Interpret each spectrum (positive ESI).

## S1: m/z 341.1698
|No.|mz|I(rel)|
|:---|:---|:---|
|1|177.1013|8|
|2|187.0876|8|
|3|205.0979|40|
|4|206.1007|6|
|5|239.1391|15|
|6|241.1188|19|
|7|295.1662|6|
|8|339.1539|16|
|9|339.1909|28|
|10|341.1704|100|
Ion C16H25N2O6+, likely [M+H]+ of C16H24N2O6; structure open. Retention 3.0 min.
Peaks:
- 341.1704: C16H25N2O6+ (precursor)
- 295.1662: C15H23N2O4+ loss of CH2O2
- 241.1188: C11H17N2O4+
- 239.1391: C12H19N2O3+
- 205.0979: C11H13N2O2+
- 187.0876: C11H11N2O+
- 177.1013: C10H13N2O+

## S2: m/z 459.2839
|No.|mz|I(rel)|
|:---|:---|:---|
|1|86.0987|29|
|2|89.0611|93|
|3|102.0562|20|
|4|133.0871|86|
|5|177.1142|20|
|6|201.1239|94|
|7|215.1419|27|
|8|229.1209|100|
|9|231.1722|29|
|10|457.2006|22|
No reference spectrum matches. Formula: undetermined. Small ions: 102.0562 C4H8NO2+, 89.0611 C4H9O2+. Possible markers: 89.0611 (polyethylene glycol unit). Retention 3.6 min.

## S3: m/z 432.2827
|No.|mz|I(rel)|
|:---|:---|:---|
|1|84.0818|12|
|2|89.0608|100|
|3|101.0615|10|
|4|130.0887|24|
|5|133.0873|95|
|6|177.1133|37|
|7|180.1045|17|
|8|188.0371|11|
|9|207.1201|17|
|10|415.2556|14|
Tentatively Nonaethylene glycol, OCCOCCOCCOCCOCCOCCOCCOCCOCCO (C18H38O10, [M+NH4]+). This ion alone may not settle the call. Retention 3.5 min.
Peaks:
- 415.2556: C18H39O10+ loss of NH3
- 177.1133: C8H17O4+
- 133.0873: C6H13O3+
- 89.0608: C4H9O2+

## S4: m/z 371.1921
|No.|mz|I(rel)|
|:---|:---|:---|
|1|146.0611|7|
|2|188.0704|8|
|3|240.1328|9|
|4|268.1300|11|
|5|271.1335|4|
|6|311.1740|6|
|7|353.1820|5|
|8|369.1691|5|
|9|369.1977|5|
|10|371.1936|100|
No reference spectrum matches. Ranked ion formulas (unconfirmed): C16H27N4O6+ (82% of fragment height). Precursor loses H2O to 353.1820. Retention 1.3 min.

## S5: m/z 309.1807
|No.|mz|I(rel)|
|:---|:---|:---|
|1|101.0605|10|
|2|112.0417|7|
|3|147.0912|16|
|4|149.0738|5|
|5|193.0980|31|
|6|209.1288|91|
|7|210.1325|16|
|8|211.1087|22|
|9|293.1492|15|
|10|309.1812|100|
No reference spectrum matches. Ranked ion formulas (unconfirmed): C16H25N2O4+ (76% of fragment height). Retention 3.2 min.

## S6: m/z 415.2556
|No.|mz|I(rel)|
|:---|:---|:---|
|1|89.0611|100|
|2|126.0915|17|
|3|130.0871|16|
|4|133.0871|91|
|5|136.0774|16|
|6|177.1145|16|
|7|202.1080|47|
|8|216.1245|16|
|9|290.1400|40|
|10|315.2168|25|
[M+H]+ of C18H38O10, probably Nonaethylene glycol, OCCOCCOCCOCCOCCOCCOCCOCCOCCO. This scan alone may not settle the call. Retention 3.5 min.
Candidates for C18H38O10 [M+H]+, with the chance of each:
- Nonaethylene glycol, OCCOCCOCCOCCOCCOCCOCCOCCOCCO, p=0.75
- something else, p=0.25
Peaks:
- 315.2168: C17H31O5+
- 133.0871: C6H13O3+ (piece *CCOCCOCCO)
- 89.0611: C4H9O2+ (piece *CCOCCO)

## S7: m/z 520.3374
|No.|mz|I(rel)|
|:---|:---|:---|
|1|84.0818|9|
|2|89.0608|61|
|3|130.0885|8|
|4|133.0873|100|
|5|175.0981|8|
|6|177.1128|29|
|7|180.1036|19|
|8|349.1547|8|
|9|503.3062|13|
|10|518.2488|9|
[M+NH4]+ of C22H46O12, probably undecaethylene glycol, OCCOCCOCCOCCOCCOCCOCCOCCOCCOCCOCCO. Likely class: Organooxygen compounds. Retention 3.7 min.
Candidates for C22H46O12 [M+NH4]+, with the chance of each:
- undecaethylene glycol, OCCOCCOCCOCCOCCOCCOCCOCCOCCOCCOCCO, p=0.82
- something else, p=0.18
Peaks:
- 503.3062: C22H47O12+ loss of NH3
- 180.1036: C10H14NO2+
- 177.1128: C8H17O4+ (piece *CCOCCOCCOCCO)
- 175.0981: C8H15O4+
- 133.0873: C6H13O3+ (piece *CCOCCOCCO)
- 89.0608: C4H9O2+ (piece *CCOCCO)

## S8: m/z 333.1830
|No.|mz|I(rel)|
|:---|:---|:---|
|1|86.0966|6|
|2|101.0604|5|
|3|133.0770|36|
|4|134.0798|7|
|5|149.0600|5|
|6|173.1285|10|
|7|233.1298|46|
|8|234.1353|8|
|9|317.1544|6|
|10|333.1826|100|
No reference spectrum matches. Formula: undetermined. Small ions: 86.0966 C5H12N+. Retention 3.6 min.

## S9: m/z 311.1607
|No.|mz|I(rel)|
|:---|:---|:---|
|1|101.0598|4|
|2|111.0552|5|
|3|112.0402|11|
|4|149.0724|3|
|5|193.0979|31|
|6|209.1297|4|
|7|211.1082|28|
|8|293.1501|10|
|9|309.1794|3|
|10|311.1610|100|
Tentative composition C15H23N2O5+. Retention 3.1 min.
Peaks:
- 311.1610: C15H23N2O5+ (precursor)
- 293.1501: C15H21N2O4+ loss of H2O
- 211.1082: C10H15N2O3+
- 209.1297: C11H17N2O2+
- 193.0979: C10H13N2O2+
- 149.0724: C8H9N2O+
- 112.0402: C5H6NO2+
- 111.0552: C5H7N2O+
- 101.0598: C5H9O2+

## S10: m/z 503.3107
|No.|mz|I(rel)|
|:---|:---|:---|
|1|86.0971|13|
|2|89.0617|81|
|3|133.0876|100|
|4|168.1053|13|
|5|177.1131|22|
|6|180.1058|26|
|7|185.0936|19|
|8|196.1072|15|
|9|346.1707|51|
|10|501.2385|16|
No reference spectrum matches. Formula: undetermined. Small ions: 86.0971 C5H12N+. Retention 3.7 min.

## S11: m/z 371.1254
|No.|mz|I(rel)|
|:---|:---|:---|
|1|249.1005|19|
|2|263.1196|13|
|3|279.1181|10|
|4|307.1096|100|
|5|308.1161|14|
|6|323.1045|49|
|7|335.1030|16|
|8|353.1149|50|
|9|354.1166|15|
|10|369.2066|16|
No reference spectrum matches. Ranked ion formulas (unconfirmed): C16H23N2O6S+ (83% of fragment height). Precursor loses H2O to 353.1149, 2 H2O to 335.1030, CH2O2 + H2O to 307.1096. Retention 3.3 min.

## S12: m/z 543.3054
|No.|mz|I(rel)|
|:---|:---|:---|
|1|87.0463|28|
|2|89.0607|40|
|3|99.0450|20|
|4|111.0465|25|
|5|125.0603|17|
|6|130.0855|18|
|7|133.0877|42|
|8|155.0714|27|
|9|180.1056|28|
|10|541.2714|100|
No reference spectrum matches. Formula: undetermined. Small ions: 89.0607 C4H9O2+. Possible markers: 89.0607 (polyethylene glycol unit). Retention 3.7 min.

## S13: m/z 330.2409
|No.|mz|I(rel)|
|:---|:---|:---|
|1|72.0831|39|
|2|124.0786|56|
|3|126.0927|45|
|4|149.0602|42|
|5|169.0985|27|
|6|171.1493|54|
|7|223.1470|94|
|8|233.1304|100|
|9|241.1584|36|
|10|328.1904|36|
Tentative composition C16H32N3O4+. This scan alone may not settle the call. Much of the strong signal is not assigned to this ion. Retention 3.4 min.

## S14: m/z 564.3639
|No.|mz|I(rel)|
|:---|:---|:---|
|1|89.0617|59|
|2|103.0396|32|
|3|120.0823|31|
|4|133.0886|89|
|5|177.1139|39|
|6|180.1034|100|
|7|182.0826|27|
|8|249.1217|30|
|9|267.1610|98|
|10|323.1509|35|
Tentative composition C24H54NO13+. This scan alone may not settle the call. Retention 3.9 min.
Peaks:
- 267.1610: C15H23O4+
- 182.0826: C9H12NO3+
- 180.1034: C10H14NO2+
- 177.1139: C8H17O4+
- 103.0396: C4H7O3+

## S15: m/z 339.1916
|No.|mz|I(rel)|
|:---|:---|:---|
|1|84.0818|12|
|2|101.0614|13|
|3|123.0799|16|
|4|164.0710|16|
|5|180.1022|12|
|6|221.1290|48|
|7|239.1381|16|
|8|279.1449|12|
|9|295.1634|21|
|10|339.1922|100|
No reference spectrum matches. Ranked ion formulas (unconfirmed): C17H27N2O5+ (88% of fragment height). Small ions: 101.0614 C5H9O2+, 84.0818 C5H10N+. Possible markers: 84.0818 (lysine or pipecolate immonium). Retention 3.1 min.

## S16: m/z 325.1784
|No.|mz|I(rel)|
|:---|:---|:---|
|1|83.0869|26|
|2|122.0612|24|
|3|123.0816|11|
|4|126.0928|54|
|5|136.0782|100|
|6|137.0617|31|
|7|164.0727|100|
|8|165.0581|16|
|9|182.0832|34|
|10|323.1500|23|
Tentative composition C16H25N2O5+. This spectrum alone may not be enough to confirm it. Much of the strong signal is not assigned to this ion. Retention 3.8 min.

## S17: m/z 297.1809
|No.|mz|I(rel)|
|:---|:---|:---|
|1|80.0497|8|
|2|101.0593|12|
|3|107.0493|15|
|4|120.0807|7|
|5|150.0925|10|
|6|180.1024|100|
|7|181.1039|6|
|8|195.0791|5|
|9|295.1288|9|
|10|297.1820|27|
Ion C15H25N2O4+, likely [M+H]+ of C15H24N2O4; structure open. Retention 3.1 min.
Peaks:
- 297.1820: C15H25N2O4+ (precursor)
- 180.1024: C10H14NO2+
- 150.0925: C9H12NO+
- 120.0807: C8H10N+
- 107.0493: C7H7O+
- 101.0593: C5H9O2+
- 80.0497: C5H6N+

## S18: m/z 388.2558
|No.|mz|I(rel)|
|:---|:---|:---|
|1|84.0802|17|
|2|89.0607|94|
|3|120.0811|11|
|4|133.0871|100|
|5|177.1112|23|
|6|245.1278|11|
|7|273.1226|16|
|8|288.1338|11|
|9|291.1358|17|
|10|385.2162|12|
[M+NH4]+ of C16H34O9, probably Octaethylene glycol, OCCOCCOCCOCCOCCOCCOCCOCCO. Likely class: Organooxygen compounds. This scan alone may not settle the call. Retention 3.3 min.
Candidates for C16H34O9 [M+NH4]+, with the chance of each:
- Octaethylene glycol, OCCOCCOCCOCCOCCOCCOCCOCCO, p=0.84
- something else, p=0.16
Peaks:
- 177.1112: C8H17O4+ (piece *CCOCCOCCOCCO)
- 133.0871: C6H13O3+ (piece *CCOCCOCCO)
- 89.0607: C4H9O2+ (piece *CCOCCO)

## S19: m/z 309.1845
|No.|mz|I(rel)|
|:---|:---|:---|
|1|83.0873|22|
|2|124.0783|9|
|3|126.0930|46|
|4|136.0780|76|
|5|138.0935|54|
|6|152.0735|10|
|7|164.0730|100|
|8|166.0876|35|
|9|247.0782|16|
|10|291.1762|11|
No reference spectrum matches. Formula: undetermined. Precursor loses H2O to 291.1762. Small ions: 126.0930 C7H12NO+. Retention 3.9 min.

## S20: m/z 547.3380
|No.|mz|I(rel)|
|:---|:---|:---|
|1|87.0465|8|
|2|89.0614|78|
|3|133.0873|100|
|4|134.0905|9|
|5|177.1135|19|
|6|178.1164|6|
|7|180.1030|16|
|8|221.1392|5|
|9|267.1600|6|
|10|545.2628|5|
[M+H]+ of C24H50O13, probably dodecaethylene glycol, OCCOCCOCCOCCOCCOCCOCCOCCOCCOCCOCCOCCO. Likely class: Organooxygen compounds. This scan alone may not settle the call. Retention 3.8 min.
Candidates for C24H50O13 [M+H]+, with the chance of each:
- dodecaethylene glycol, OCCOCCOCCOCCOCCOCCOCCOCCOCCOCCOCCOCCO, p=0.74
- OCCOCCOCCOCCOCCOCCCCOCCOCCOCCOCCOCCOO, p=0.04
- something else, p=0.22
Peaks:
- 267.1600: C15H23O4+
- 221.1392: C10H21O5+ (piece *CCOCCOCCOCCOCCO)
- 177.1135: C8H17O4+ (piece *CCOCCOCCOCCO)
- 133.0873: C6H13O3+ (piece *CCOCCOCCO)
- 89.0614: C4H9O2+ (piece *CCOCCO)

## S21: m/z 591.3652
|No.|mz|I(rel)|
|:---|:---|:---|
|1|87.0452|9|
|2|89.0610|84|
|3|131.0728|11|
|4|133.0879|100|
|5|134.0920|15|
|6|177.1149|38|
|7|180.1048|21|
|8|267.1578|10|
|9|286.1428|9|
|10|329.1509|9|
Tentative composition C26H55O14+. This scan alone may not settle the call. Much of the strong signal is not assigned to this ion. Retention 3.9 min.

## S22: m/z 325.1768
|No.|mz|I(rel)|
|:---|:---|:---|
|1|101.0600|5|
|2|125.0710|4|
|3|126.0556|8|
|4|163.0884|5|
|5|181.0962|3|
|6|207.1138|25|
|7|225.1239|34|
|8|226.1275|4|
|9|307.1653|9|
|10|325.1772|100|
Tentative composition C16H25N2O5+. This scan alone may not settle the call. Retention 3.2 min.
Peaks:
- 325.1772: C16H25N2O5+ (precursor)
- 307.1653: C16H23N2O4+ loss of H2O
- 225.1239: C11H17N2O3+
- 207.1138: C11H15N2O2+
- 181.0962: C9H13N2O2+
- 126.0556: C6H8NO2+
- 125.0710: C6H9N2O+
- 101.0600: C5H9O2+

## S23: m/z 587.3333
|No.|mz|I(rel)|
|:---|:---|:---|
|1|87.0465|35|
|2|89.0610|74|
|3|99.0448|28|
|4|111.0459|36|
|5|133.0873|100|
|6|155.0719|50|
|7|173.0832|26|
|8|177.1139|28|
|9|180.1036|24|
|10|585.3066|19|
Tentative composition C26H51O14+. This ion alone may not settle the call. Retention 3.8 min.
Peaks:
- 177.1139: C8H17O4+
- 155.0719: C8H11O3+
- 133.0873: C6H13O3+
- 99.0448: C5H7O2+
- 89.0610: C4H9O2+

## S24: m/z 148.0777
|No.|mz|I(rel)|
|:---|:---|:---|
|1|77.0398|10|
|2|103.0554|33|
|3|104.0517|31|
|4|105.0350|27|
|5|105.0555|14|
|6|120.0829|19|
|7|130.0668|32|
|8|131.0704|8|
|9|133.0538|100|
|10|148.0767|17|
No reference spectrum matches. Formula: undetermined. Precursor loses H2O to 130.0668, CO to 120.0829, CH3NO to 103.0554. Retention 3.9 min.

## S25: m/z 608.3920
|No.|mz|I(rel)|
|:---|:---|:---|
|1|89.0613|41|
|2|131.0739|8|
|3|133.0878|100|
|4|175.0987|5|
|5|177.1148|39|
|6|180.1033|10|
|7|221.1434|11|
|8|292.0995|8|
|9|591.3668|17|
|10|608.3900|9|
Tentative composition C26H58NO14+. This scan alone may not settle the call. Retention 3.9 min.
Peaks:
- 608.3900: C26H58NO14+ (precursor)
- 180.1033: C10H14NO2+
- 89.0613: C4H9O2+

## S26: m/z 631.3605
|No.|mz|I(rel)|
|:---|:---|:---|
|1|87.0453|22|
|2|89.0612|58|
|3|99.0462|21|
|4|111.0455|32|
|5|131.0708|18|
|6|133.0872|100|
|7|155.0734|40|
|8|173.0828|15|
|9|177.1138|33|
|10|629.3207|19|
Tentative composition C28H55O15+. This scan alone may not settle the call. Retention 3.9 min.
Peaks:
- 177.1138: C8H17O4+
- 133.0872: C6H13O3+
- 131.0708: C6H11O3+
- 111.0455: C6H7O2+
- 89.0612: C4H9O2+
- 87.0453: C4H7O2+

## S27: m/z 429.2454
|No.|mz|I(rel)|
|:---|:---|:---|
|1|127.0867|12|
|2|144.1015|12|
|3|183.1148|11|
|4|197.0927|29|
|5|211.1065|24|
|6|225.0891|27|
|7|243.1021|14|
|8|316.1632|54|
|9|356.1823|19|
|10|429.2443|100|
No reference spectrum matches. Formula: undetermined. Retention 1.3 min.

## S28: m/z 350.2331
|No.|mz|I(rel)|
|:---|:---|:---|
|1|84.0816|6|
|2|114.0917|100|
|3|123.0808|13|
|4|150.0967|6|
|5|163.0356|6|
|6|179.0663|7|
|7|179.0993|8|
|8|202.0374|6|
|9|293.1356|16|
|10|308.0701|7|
Tentative composition C20H32NO4+. Retention 2.2 min.
Peaks:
- 114.0917: C6H12NO+
- 84.0816: C5H10N+

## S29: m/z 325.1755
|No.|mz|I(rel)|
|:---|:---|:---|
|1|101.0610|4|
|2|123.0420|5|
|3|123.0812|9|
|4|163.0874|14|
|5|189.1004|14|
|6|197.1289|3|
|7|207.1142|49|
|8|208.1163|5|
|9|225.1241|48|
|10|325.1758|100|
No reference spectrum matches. Ranked ion formulas (unconfirmed): C16H25N2O5+ (80% of fragment height). Small ions: 101.0610 C5H9O2+. Retention 2.3 min.

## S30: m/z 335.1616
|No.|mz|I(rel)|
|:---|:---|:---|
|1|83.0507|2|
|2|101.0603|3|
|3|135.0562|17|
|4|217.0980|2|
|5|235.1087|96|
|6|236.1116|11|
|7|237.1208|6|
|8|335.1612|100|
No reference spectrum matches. Ranked ion formulas (unconfirmed): C14H27N2O5S+ (94% of fragment height). Retention 3.2 min.

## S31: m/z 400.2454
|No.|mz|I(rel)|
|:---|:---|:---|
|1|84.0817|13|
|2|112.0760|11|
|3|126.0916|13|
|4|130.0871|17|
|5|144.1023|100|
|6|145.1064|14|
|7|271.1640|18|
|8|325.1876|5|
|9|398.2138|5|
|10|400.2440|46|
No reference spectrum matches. Formula: undetermined. Small ions: 84.0817 C5H10N+. Retention 3.2 min.

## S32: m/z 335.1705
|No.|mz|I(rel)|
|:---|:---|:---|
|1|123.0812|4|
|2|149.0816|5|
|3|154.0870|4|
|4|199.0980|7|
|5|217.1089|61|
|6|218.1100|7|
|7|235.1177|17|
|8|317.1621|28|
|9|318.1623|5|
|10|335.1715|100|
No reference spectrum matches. Ranked ion formulas (unconfirmed): C16H23N4O4+ (84% of fragment height). Top candidate: [M+H]+ of C16H22N4O4. Assuming C16H23N4O4+: peaks explained: 317.1621 C16H21N4O3+, 235.1177 C11H15N4O2+, 217.1089 C11H13N4O+, 154.0870 C8H12NO2+. Precursor loses H2O to 317.1621. Retention 3.0 min.

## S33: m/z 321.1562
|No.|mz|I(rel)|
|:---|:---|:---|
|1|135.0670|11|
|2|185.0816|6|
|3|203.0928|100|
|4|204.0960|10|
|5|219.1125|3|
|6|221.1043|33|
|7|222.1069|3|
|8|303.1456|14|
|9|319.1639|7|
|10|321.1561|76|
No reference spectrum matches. Ranked ion formulas (unconfirmed): C15H21N4O4+ (85% of fragment height). Top candidate: [M+H]+ of C15H20N4O4. Assuming C15H21N4O4+: fragments: 303.1456 C15H19N4O3+, 221.1043 C10H13N4O2+, 203.0928 C10H11N4O+, 135.0670 C6H7N4+. Precursor loses H2O to 303.1456. Retention 3.0 min.

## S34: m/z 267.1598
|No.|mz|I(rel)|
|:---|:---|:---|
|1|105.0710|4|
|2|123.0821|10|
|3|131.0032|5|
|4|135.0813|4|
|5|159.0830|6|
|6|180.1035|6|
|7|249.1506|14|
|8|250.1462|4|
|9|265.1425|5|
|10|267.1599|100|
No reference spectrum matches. Formula: undetermined. Precursor loses H2O to 249.1506. Retention 3.8 min.

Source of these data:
Organism: Homo sapiens
Acquired on: maXis
Material: feces (swab extract)
Method: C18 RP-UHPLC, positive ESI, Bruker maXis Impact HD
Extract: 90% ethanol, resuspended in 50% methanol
Dataset: feeding study
